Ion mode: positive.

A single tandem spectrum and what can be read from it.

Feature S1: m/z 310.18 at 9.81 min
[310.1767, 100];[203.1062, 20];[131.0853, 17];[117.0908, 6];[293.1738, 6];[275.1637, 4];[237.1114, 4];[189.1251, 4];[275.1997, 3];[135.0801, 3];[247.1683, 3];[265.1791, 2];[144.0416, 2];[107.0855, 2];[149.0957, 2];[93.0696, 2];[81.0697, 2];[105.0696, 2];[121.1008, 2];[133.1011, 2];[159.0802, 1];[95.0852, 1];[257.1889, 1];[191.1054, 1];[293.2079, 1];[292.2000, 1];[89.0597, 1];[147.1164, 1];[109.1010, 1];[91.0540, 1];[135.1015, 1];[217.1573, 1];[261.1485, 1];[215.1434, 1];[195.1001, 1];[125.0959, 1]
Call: Fragments with one fitting formula: 149.0957 C10H13O+, 135.0801 C9H11O+, 131.0853 C10H11+, 121.1008 C9H13+, 117.0908 C6H13O2+, 107.0855 C8H11+, 105.0696 C8H9+, 95.0852 C7H11+, 93.0696 C7H9+, 81.0697 C6H9+.
